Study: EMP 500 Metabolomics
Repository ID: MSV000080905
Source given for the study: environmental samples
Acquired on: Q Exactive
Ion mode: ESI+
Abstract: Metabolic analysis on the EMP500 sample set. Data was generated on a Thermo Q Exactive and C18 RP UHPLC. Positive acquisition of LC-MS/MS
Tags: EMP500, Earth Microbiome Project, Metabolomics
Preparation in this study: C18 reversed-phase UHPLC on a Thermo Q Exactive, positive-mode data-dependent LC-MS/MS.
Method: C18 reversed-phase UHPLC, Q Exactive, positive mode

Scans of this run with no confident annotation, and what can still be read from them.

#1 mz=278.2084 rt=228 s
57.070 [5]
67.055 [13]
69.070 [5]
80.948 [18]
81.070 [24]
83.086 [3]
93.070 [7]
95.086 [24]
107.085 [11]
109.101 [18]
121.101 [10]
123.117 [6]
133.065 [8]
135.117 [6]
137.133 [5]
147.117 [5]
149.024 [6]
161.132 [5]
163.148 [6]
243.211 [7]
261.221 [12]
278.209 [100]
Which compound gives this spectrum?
Best ion formula, uncertain: C15H29NNaO2+. This ion alone may not settle the call.
Assigned peaks: 278.209 = C15H29NNaO2+ (precursor); 163.148 = C12H19+ loss of C3H10NNaO2; 161.132 = C12H17+ loss of C3H12NNaO2; 147.117 = C11H15+ loss of C4H14NNaO2; 137.133 = C10H17+ loss of C5H12NNaO2; 135.117 = C10H15+ loss of C5H14NNaO2; 123.117 = C9H15+ loss of C6H14NNaO2; 121.101 = C9H13+ loss of C6H16NNaO2; 109.101 = C8H13+ loss of C7H16NNaO2; 107.085 = C8H11+ loss of C7H18NNaO2; 95.086 = C7H11+ loss of C8H18NNaO2; 93.070 = C7H9+ loss of C8H20NNaO2; 83.086 = C6H11+ loss of C9H18NNaO2; 81.070 = C6H9+ loss of C9H20NNaO2; 69.070 = C5H9+; 67.055 = C5H7+; 57.070 = C4H9+

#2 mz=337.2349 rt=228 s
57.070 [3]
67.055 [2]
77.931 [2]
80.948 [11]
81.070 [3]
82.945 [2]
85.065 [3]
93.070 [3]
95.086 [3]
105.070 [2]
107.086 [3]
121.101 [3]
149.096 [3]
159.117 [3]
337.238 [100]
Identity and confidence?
Best ion formula, uncertain: C20H33O4+. This scan alone may not settle the call.
Assigned peaks: 337.238 = C20H33O4+ (precursor); 159.117 = C12H15+ loss of C8H18O4; 149.096 = C10H13O+ loss of C10H20O3; 121.101 = C9H13+; 107.086 = C8H11+; 105.070 = C8H9+; 95.086 = C7H11+; 93.070 = C7H9+; 85.065 = C5H9O+; 81.070 = C6H9+; 67.055 = C5H7+; 57.070 = C4H9+

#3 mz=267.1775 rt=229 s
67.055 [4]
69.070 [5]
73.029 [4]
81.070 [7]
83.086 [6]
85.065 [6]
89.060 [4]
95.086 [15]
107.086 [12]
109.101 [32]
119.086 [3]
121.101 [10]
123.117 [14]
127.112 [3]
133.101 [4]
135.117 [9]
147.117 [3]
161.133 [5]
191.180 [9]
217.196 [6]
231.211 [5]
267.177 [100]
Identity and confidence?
Best ion formula, uncertain: C16H27OS+. This scan alone may not settle the call.
Assigned peaks: 267.177 = C16H27OS+ (precursor); 217.196 = C16H25+ loss of H2OS; 191.180 = C14H23+ loss of C2H4OS; 161.133 = C12H17+ loss of C4H10OS; 147.117 = C11H15+ loss of C5H12OS; 135.117 = C10H15+ loss of C6H12OS; 133.101 = C10H13+ loss of C6H14OS; 127.112 = C8H15O+ loss of C8H12S; 123.117 = C9H15+ loss of C7H12OS; 121.101 = C9H13+ loss of C7H14OS; 119.086 = C9H11+ loss of C7H16OS; 109.101 = C8H13+ loss of C8H14OS; 107.086 = C8H11+ loss of C8H16OS; 95.086 = C7H11+ loss of C9H16OS; 85.065 = C5H9O+ loss of C11H18S; 83.086 = C6H11+ loss of C10H16OS; 81.070 = C6H9+ loss of C10H18OS; 69.070 = C5H9+ loss of C11H18OS; 67.055 = C5H7+

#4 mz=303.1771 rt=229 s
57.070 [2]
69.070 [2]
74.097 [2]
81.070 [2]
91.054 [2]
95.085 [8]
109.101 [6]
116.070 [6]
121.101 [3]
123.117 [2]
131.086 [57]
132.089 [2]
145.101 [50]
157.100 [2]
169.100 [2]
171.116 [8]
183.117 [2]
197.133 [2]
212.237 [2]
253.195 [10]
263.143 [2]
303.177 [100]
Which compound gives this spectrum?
Best ion formula, uncertain: C19H27OS+.
Assigned peaks: 303.177 = C19H27OS+ (precursor); 253.195 = C19H25+ loss of H2OS; 197.133 = C15H17+ loss of C4H10OS; 171.116 = C13H15+ loss of C6H12OS; 145.101 = C11H13+ loss of C8H14OS; 131.086 = C10H11+ loss of C9H16OS; 121.101 = C9H13+ loss of C10H14OS; 109.101 = C8H13+ loss of C11H14OS; 95.085 = C7H11+; 81.070 = C6H9+

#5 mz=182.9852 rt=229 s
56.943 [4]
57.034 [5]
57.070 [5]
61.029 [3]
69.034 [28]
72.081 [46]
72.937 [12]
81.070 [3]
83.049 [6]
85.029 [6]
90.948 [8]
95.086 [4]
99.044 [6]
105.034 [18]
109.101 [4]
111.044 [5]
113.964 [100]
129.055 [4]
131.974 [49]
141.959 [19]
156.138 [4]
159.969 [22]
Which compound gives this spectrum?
Reads as iron adduct ion (FeC5H7N2O2+).

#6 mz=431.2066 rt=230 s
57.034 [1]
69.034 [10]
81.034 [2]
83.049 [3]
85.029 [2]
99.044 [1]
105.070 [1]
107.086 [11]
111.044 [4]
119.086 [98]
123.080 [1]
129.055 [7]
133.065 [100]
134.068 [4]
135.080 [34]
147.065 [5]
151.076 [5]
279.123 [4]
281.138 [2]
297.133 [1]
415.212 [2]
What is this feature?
Best ion formula, uncertain: C24H31O7+.
Assigned peaks: 151.076 = C9H11O2+; 147.065 = C6H11O4+; 135.080 = C9H11O+; 133.065 = C9H9O+; 129.055 = C6H9O3+; 119.086 = C9H11+; 111.044 = C6H7O2+; 107.086 = C8H11+; 69.034 = C4H5O+

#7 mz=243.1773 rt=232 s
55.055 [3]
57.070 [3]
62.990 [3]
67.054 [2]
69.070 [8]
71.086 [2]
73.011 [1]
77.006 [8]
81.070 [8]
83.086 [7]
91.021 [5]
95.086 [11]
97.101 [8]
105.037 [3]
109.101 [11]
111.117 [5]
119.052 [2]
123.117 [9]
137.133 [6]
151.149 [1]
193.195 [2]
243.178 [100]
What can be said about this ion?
Ion C14H27OS+, likely [M+H]+ of C14H26OS; structure open. This scan alone may not settle the call.
Assigned peaks: 243.178 = C14H27OS+ (precursor); 193.195 = C14H25+ loss of H2OS; 151.149 = C11H19+ loss of C3H8OS; 137.133 = C10H17+ loss of C4H10OS; 123.117 = C9H15+ loss of C5H12OS; 119.052 = C5H11OS+ loss of C9H16; 111.117 = C8H15+ loss of C6H12OS; 109.101 = C8H13+ loss of C6H14OS; 105.037 = C4H9OS+ loss of C10H18; 97.101 = C7H13+ loss of C7H14OS; 95.086 = C7H11+ loss of C7H16OS; 91.021 = C3H7OS+ loss of C11H20; 83.086 = C6H11+ loss of C8H16OS; 81.070 = C6H9+ loss of C8H18OS; 77.006 = C2H5OS+ loss of C12H22; 73.011 = C3H5S+ loss of C11H22O; 71.086 = C5H11+ loss of C9H16OS; 69.070 = C5H9+ loss of C9H18OS; 67.054 = C5H7+ loss of C9H20OS; 62.990 = CH3OS+ loss of C13H24; 57.070 = C4H9+ loss of C10H18OS; 55.055 = C4H7+ loss of C10H20OS

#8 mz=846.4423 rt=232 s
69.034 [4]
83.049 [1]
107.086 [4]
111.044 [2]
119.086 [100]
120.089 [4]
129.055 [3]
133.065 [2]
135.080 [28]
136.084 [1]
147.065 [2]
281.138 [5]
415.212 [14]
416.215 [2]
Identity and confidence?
Best ion formula, uncertain: C48H64NO12+. This ion alone may not settle the call.
Assigned peaks: 415.212 = C24H31O6+; 281.138 = C15H21O5+; 135.080 = C9H11O+; 119.086 = C9H11+; 107.086 = C8H11+

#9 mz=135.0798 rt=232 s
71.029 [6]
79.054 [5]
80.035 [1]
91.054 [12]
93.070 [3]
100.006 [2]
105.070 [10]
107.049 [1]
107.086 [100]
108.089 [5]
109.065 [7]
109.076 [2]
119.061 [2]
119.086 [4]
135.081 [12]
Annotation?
Ion C9H11O+, likely [M+H]+ of C9H10O; structure open. Class: Benzene and substituted derivatives.
Structure candidates for C9H10O [M+H]+, most likely first: 3,4-Dimethylbenzaldehyde, Cc1ccc(C=O)cc1C: 15%; 2,4-Dimethylbenzaldehyde, Cc1ccc(C=O)c(C)c1: 7%; 3,5-Dimethylbenzaldehyde, Cc1cc(C)cc(C=O)c1: 4%; not listed: 74%
Assigned peaks: 135.081 = C9H11O+ (precursor); 109.065 = C7H9O+ loss of C2H2; 107.086 = C8H11+ loss of CO; 105.070 = C8H9+ loss of CH2O; 91.054 = C7H7+ loss of C2H4O; 79.054 = C6H7+ loss of C3H4O

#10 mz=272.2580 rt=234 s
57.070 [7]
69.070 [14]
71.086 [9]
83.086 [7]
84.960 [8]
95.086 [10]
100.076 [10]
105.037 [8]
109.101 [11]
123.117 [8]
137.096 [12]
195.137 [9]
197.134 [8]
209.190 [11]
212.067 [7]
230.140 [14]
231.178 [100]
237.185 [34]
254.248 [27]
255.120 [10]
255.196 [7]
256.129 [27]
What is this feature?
The ion is C16H34NO2+.

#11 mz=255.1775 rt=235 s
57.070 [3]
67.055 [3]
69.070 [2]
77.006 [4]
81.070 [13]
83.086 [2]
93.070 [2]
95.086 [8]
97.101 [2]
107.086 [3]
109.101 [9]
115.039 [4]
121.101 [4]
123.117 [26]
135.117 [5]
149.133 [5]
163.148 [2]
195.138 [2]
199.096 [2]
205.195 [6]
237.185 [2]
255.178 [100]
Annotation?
Best ion formula, uncertain: C15H27OS+.
Assigned peaks: 255.178 = C15H27OS+ (precursor); 205.195 = C15H25+ loss of H2OS; 163.148 = C12H19+ loss of C3H8OS; 149.133 = C11H17+ loss of C4H10OS; 135.117 = C10H15+ loss of C5H12OS; 123.117 = C9H15+ loss of C6H12OS; 121.101 = C9H13+ loss of C6H14OS; 109.101 = C8H13+ loss of C7H14OS; 107.086 = C8H11+ loss of C7H16OS; 97.101 = C7H13+ loss of C8H14OS; 95.086 = C7H11+ loss of C8H16OS; 93.070 = C7H9+ loss of C8H18OS; 83.086 = C6H11+ loss of C9H16OS; 81.070 = C6H9+ loss of C9H18OS; 77.006 = C2H5OS+ loss of C13H22; 69.070 = C5H9+ loss of C10H18OS; 67.055 = C5H7+ loss of C10H20OS; 57.070 = C4H9+ loss of C11H18OS

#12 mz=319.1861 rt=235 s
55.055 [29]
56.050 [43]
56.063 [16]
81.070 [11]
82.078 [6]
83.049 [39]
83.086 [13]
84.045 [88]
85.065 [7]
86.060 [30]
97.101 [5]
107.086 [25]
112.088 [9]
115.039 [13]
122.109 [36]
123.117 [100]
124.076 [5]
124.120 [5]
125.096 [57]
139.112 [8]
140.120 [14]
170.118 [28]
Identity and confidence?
Ion C14H27N2O6+, likely [M+NH4]+ of C14H23NO6; structure open. This ion alone may not settle the call.
Assigned peaks: 170.118 = C9H16NO2+ loss of C5H11NO4; 139.112 = C9H15O+ loss of C5H12N2O5; 125.096 = C8H13O+ loss of C6H14N2O5; 124.076 = C7H10NO+ loss of C7H17NO5; 123.117 = C9H15+ loss of C5H12N2O6; 115.039 = C5H7O3+; 107.086 = C8H11+; 97.101 = C7H13+; 86.060 = C4H8NO+; 85.065 = C5H9O+; 84.045 = C4H6NO+; 83.086 = C6H11+; 83.049 = C5H7O+; 81.070 = C6H9+; 56.050 = C3H6N+; 55.055 = C4H7+

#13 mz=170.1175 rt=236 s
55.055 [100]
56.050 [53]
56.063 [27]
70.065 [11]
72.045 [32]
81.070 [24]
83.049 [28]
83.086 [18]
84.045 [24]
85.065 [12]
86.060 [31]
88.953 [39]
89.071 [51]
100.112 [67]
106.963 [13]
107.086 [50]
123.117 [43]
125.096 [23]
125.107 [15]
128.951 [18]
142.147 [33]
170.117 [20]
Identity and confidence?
Ion C9H16NO2+, likely [M+H]+ of C9H15NO2; structure open.
Assigned peaks: 170.117 = C9H16NO2+ (precursor); 125.096 = C8H13O+ loss of CH3NO; 107.086 = C8H11+ loss of CH5NO2; 100.112 = C6H14N+ loss of C3H2O2; 86.060 = C4H8NO+ loss of C5H8O; 85.065 = C5H9O+ loss of C4H7NO; 84.045 = C4H6NO+ loss of C5H10O; 83.086 = C6H11+ loss of C3H5NO2; 83.049 = C5H7O+ loss of C4H9NO; 81.070 = C6H9+ loss of C3H7NO2; 72.045 = C3H6NO+ loss of C6H10O; 70.065 = C4H8N+ loss of C5H8O2; 56.050 = C3H6N+ loss of C6H10O2; 55.055 = C4H7+ loss of C5H9NO2

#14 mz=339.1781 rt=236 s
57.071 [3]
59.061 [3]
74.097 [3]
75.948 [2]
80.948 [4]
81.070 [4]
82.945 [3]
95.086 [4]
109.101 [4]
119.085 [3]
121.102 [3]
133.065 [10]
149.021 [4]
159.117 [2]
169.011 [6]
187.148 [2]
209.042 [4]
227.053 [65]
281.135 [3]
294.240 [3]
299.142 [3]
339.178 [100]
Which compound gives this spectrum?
Ion C16H28NaO6+, likely [M+Na]+ of C16H28O6; structure open.
Assigned peaks: 339.178 = C16H28NaO6+ (precursor); 281.135 = C13H22NaO5+ loss of C3H6O; 227.053 = C8H12NaO6+ loss of C8H16; 209.042 = C8H10NaO5+ loss of C8H18O; 169.011 = C5H6NaO5+ loss of C11H22O; 149.021 = C6H6NaO3+ loss of C10H22O3; 133.065 = C9H9O+; 121.102 = C9H13+; 119.085 = C9H11+; 109.101 = C8H13+; 95.086 = C7H11+; 81.070 = C6H9+; 57.071 = C4H9+

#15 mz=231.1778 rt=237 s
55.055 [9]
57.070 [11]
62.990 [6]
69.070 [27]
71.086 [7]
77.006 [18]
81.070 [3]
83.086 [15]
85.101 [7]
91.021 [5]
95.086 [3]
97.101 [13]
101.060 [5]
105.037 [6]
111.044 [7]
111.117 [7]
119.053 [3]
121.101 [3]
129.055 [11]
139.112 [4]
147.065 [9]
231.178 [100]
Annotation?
Ion C13H27OS+, likely [M+H]+ of C13H26OS; structure open.
Structure candidates for C13H26OS [M+H]+, most likely first: 1-sulfinyltridecane, CCCCCCCCCCCCC=S=O: 10%; not listed: 90%
Assigned peaks: 231.178 = C13H27OS+ (precursor); 139.112 = C9H15O+ loss of C4H12S; 121.101 = C9H13+ loss of C4H14OS; 119.053 = C5H11OS+ loss of C8H16; 111.117 = C8H15+ loss of C5H12OS; 105.037 = C4H9OS+ loss of C9H18; 97.101 = C7H13+ loss of C6H14OS; 95.086 = C7H11+ loss of C6H16OS; 91.021 = C3H7OS+ loss of C10H20; 85.101 = C6H13+ loss of C7H14OS; 83.086 = C6H11+ loss of C7H16OS; 81.070 = C6H9+ loss of C7H18OS; 77.006 = C2H5OS+ loss of C11H22; 71.086 = C5H11+ loss of C8H16OS; 69.070 = C5H9+ loss of C8H18OS; 62.990 = CH3OS+ loss of C12H24; 57.070 = C4H9+ loss of C9H18OS; 55.055 = C4H7+ loss of C9H20OS
